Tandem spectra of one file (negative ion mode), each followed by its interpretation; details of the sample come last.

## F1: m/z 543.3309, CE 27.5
# big peaks
295.025, 59.014 [C2H3O2-], 191.056 [C7H11O6-], 543.328 [C32H47O7- (precursor)], 209.118 [C12H17O3-], 296.032, 211.134 [C12H19O3-]
# mid-size peaks
323.018, 93.034 [C6H5O-], 61.988, 267.030, 351.072, 135.045 [C8H7O2-], 133.029 [C8H5O2-], 325.035, 85.030 [C4H5O2-], 87.009 [C3H3O3-], 173.045 [C7H9O5-], 71.014 [C3H3O2-], 525.119, 268.036, 211.040 [C13H7O3-], 239.035, 215.056 [C9H11O6-]
# small peaks
179.035 [C9H7O4-], 137.024 [C7H5O3-], 82.954, 96.960, 83.050 [C5H7O-], 109.030 [C6H5O2-], 297.037, 101.024, 177.018, 240.043
Annotation: Ion formula probably C32H47O7-.

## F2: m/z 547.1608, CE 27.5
# big peaks
341.067 [C18H13O7-], 189.019, 217.014
# mid-size peaks
177.019 [C9H5O4-], 109.029 [C6H5O2-], 123.045 [C7H7O2-], 190.027 [C10H6O4-•], 219.030 [C11H7O5-], 191.035 [C10H7O4-], 231.030 [C12H7O5-], 216.006, 96.960, 151.040 [C8H7O3-], 203.035 [C11H7O4-], 176.048, 205.087 [C12H13O3-], 547.157 [C30H27O10- (precursor)], 147.045 [C9H7O2-], 133.029 [C8H5O2-]
# small peaks
161.024 [C9H5O3-], 191.056
Annotation: C30H27O10-; most likely C30H28O10 as [M-H]-. No structure assigned.

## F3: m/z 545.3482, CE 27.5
# big peaks
59.014 [C2H3O2-]
# mid-size peaks
191.056 [C7H11O6-]
# small peaks
215.072, 93.034, 61.988
Annotation: Ion formula probably C32H49O7-.

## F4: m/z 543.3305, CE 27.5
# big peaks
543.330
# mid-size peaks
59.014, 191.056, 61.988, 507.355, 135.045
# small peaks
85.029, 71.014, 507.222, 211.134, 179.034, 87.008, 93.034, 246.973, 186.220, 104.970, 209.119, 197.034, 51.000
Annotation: Mass differences fit HCl to 507.355. Low-mass fragments fit 93.034 C6H5O-, 87.008 C3H3O3-, 85.029 C4H5O2-, 71.014 C3H3O2-, 59.014 C2H3O2-. No confident formula. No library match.

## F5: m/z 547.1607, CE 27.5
# big peaks
341.066 [C18H13O7-], 189.019, 217.014, 177.019 [C9H5O4-]
# mid-size peaks
109.029 [C6H5O2-], 123.045 [C7H7O2-], 190.027 [C10H6O4-•], 219.030 [C11H7O5-], 216.006, 96.960, 191.035 [C10H7O4-], 231.030 [C12H7O5-], 151.040 [C8H7O3-], 176.048, 203.035 [C11H7O4-], 147.045 [C9H7O2-], 93.034 [C6H5O-], 547.158 [C30H27O10- (precursor)], 205.087 [C12H13O3-]
# small peaks
133.029 [C8H5O2-], 191.055 [C7H11O6-], 419.113, 59.014, 145.030
Annotation: C30H27O10-; most likely C30H28O10 as [M-H]-. No structure assigned.

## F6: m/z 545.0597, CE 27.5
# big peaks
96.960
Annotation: Likely inorganic or metal-containing ion.

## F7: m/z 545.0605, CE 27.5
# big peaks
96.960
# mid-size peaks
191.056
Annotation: Ranked ion formulas (unconfirmed): C21H21O15S- 0.66. Top candidate: [M-H]- of C21H22O15S. If C21H21O15S-: fragments: 191.056 C7H11O6-, 96.960 HO4S-. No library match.

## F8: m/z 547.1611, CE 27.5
# big peaks
341.067 [C18H13O7-], 189.019, 217.014, 177.019 [C9H5O4-]
# mid-size peaks
109.029 [C6H5O2-], 123.045 [C7H7O2-], 190.027 [C10H6O4-•], 96.960, 219.030 [C11H7O5-], 191.035 [C10H7O4-], 216.006, 231.030 [C12H7O5-], 203.035 [C11H7O4-], 151.040 [C8H7O3-], 176.048, 147.045 [C9H7O2-], 205.087 [C12H13O3-], 547.160 [C30H27O10- (precursor)]
# small peaks
191.056 [C7H11O6-], 161.025, 133.030, 59.014, 218.022
Annotation: C30H27O10-; most likely C30H28O10 as [M-H]-. No structure assigned.

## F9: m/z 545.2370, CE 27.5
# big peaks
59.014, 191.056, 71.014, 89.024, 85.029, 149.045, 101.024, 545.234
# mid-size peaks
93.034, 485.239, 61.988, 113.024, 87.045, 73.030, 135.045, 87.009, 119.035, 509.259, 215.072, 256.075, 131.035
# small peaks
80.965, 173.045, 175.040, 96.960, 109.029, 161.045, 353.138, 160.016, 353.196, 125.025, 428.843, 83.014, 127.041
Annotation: Ranked ion formulas (unconfirmed): C29H37O10- 0.53. If C29H37O10-: fragments: 215.072 C13H11O3-, 191.056 C7H11O6-, 175.040 C10H7O3-, 173.045 C7H9O5-, 161.045 C6H9O5-, 149.045 C5H9O5-, 135.045 C8H7O2-, 131.035 C5H7O4-, 119.035 C4H7O4-, 113.024 C5H5O3-, 109.029 C6H5O2-, 101.024 C4H5O3-, 93.034 C6H5O-, 89.024 C3H5O3-, 87.045 C4H7O2-, 87.009 C3H3O3-, 85.029 C4H5O2-, 73.030 C3H5O2-, 71.014 C3H3O2-, 59.014 C2H3O2-. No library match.

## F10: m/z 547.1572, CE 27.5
# big peaks
175.025 [C6H7O6-], 115.004 [C4H3O4-], 87.009 [C3H3O3-]
# mid-size peaks
191.056 [C7H11O6-], 71.014 [C3H3O2-], 59.014 [C2H3O2-], 157.014 [C6H5O5-], 139.004, 485.156 [C24H25N2O9- (loss of CH2O3)], 96.960, 371.125 [C19H19N2O6- (loss of C6H8O6)], 111.009 [C5H3O3-], 327.134 [C18H19N2O4-], 295.109 [C17H15N2O3-], 93.034 [C6H5O-], 85.030 [C4H5O2-], 429.131 [C21H21N2O8- (loss of C4H6O4)], 467.143, 83.014 [C4H3O2-]
# small peaks
547.150 [C25H27N2O12- (precursor)], 280.085, 72.993 [C2HO3-], 487.132
Annotation: Ion formula probably C25H27N2O12-.

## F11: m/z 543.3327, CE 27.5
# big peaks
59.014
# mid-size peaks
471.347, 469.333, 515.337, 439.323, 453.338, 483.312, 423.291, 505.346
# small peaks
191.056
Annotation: Mass differences fit CO to 515.337, C2H4O2 to 483.312, C2H2O3 to 469.333. Low-mass fragments fit 59.014 C2H3O2-. Ranked ion formulas (unconfirmed): C32H47O7- 0.49. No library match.

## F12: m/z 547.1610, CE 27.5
# big peaks
341.067 [C18H13O7-], 189.019, 217.014
# mid-size peaks
177.019 [C9H5O4-], 190.027 [C10H6O4-•], 109.029 [C6H5O2-], 123.045 [C7H7O2-], 219.030 [C11H7O5-], 191.035 [C10H7O4-], 231.030 [C12H7O5-], 216.006, 151.040 [C8H7O3-], 203.035 [C11H7O4-], 176.048, 147.045 [C9H7O2-], 191.055 [C7H11O6-], 205.087 [C12H13O3-], 133.029 [C8H5O2-], 547.157 [C30H27O10- (precursor)]
# small peaks
96.960, 161.024, 175.039
Annotation: C30H27O10-; most likely C30H28O10 as [M-H]-. No structure assigned.

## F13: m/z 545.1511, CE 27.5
# big peaks
191.056 [C7H11O6-], 353.088 [C16H17O9- (loss of C7H12O6)]
# mid-size peaks
93.034 [C6H5O-], 545.151 [C23H29O15- (precursor)], 135.045 [C8H7O2-], 85.029 [C4H5O2-], 96.960, 173.045 [C7H9O5-], 179.035 [C9H7O4-], 87.009 [C3H3O3-]
# small peaks
127.040 [C6H7O3-], 111.045, 111.009
Annotation: Ion formula probably C23H29O15-.

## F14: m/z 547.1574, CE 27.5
# big peaks
175.025 [C6H7O6-], 115.004 [C4H3O4-], 87.009 [C3H3O3-]
# mid-size peaks
71.014 [C3H3O2-], 59.014 [C2H3O2-], 191.056 [C7H11O6-], 96.960
# small peaks
85.029
Annotation: Ion formula probably C25H27N2O12-.

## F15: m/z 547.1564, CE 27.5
# big peaks
191.056 [C7H11O6-], 175.025 [C6H7O6-], 115.004 [C4H3O4-]
# mid-size peaks
87.009 [C3H3O3-], 85.029 [C4H5O2-], 71.014 [C3H3O2-], 59.014 [C2H3O2-], 157.014 [C6H5O5-], 139.004, 355.082 [C19H15O7- (loss of C6H12N2O5)], 93.034 [C6H5O-], 111.009 [C5H3O3-], 295.109 [C17H15N2O3-], 109.029 [C6H5O2-]
# small peaks
161.024 [C9H5O3-], 371.124 [C19H19N2O6- (loss of C6H8O6)], 485.156, 187.040, 83.014, 467.148
Annotation: Ion formula probably C25H27N2O12-.

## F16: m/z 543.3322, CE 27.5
# big peaks
59.014 [C2H3O2-]
# mid-size peaks
145.029 [C9H5O2-], 507.297
Annotation: C32H47O7-; most likely C32H48O7 as [M-H]-. No structure assigned.

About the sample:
Study organism: Nerium oleander
MS platform: Q Exactive
Dataset: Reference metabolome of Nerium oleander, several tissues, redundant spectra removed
